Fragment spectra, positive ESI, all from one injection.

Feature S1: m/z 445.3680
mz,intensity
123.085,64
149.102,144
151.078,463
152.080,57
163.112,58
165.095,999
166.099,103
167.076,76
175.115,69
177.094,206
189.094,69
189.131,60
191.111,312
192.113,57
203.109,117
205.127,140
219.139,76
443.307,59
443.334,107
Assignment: Composition C29H49O3+; not identified further. A better scan would help confirm this. Some main peaks are unassigned, so the spectrum may be mixed. RT 8.4 min.

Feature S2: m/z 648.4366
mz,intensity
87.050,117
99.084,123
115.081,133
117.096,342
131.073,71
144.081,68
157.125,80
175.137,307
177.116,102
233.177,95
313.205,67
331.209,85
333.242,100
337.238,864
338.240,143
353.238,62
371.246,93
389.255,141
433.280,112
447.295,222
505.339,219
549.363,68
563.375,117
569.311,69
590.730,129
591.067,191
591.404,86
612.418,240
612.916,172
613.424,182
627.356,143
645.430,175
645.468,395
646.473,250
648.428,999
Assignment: Precursor loses 2 H2O to 612.418. No formula scored well. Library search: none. RT 8.6 min.

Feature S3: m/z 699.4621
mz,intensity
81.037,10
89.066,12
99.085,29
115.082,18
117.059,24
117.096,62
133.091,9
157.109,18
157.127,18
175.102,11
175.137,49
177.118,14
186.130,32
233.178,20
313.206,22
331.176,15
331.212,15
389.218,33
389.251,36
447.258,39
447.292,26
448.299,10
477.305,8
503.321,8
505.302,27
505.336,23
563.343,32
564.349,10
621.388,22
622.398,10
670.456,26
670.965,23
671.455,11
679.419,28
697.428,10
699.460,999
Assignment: No formula scored well. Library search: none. RT 8.6 min.

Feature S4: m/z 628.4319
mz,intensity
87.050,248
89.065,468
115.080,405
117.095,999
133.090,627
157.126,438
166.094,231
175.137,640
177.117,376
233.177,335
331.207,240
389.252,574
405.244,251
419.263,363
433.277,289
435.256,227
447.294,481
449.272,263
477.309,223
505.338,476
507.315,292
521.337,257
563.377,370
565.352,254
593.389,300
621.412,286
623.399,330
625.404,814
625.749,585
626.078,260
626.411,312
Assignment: Likely siloxane background ion. A better scan would help confirm this. Estimated probability 0.93. RT 9.0 min.

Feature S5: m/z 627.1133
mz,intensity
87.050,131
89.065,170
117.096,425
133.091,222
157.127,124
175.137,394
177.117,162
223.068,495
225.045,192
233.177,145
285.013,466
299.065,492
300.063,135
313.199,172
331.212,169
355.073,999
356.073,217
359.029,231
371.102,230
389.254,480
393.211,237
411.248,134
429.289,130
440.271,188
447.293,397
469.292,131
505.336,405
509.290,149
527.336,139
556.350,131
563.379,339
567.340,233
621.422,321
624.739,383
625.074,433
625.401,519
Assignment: Likely siloxane background ion. Estimated probability 0.95. RT 9.0 min.

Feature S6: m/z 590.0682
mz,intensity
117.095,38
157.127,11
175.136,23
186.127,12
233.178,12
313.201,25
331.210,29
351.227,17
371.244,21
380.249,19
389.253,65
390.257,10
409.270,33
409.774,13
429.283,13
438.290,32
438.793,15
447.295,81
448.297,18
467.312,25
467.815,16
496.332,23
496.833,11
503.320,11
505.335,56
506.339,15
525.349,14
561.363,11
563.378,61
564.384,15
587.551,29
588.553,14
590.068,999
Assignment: Likely inorganic or metal-containing ion. A better scan would help confirm this. Estimated probability 0.77. RT 10.1 min.

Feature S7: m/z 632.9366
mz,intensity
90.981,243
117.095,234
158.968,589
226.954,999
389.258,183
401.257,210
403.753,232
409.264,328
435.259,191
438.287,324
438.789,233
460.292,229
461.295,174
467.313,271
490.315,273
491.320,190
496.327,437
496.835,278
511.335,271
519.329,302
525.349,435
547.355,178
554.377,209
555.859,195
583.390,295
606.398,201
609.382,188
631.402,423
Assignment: Likely inorganic or metal-containing ion. A better scan would help confirm this. Estimated probability 0.73. RT 11.9 min.

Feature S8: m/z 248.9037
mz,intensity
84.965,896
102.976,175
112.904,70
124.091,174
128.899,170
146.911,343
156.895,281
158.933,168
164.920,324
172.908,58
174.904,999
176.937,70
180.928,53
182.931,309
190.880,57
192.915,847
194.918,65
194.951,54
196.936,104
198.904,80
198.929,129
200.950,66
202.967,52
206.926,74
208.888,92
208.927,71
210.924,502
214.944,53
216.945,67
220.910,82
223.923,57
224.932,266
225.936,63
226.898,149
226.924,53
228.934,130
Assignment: Likely inorganic or metal-containing ion. Estimated probability 0.80. RT 12.4 min.

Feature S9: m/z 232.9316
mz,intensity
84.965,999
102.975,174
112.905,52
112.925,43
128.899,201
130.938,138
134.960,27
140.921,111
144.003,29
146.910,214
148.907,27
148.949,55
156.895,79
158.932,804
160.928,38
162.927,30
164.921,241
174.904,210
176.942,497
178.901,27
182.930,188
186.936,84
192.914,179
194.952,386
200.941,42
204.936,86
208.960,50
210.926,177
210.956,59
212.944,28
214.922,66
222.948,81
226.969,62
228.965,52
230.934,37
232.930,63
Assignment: Likely inorganic or metal-containing ion. Estimated probability 0.80. RT 12.5 min.

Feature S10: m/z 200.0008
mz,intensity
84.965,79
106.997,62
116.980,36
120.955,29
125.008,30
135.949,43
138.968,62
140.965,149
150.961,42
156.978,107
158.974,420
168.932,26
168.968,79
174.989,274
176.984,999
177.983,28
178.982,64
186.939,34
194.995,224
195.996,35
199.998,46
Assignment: Likely inorganic or metal-containing ion. Estimated probability 0.80. RT 12.5 min.

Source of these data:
Species: Mus musculus
MS platform: impact
Study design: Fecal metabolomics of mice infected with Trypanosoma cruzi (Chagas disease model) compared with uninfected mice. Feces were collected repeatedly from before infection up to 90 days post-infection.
Infection phase: post
Treatment: Trypanosoma cruzi infection (CL+Luc)
Time: day 28 post-infection
Health: Chagas disease (infected)
Material: feces
Extract: 50% methanol
Method: LC-MS C18 positive ESI, maXis Impact
Latitude and longitude as deposited: 32.84 N, 117.26 W
Keywords: Chagas, fecal, Trypanosoma cruzi
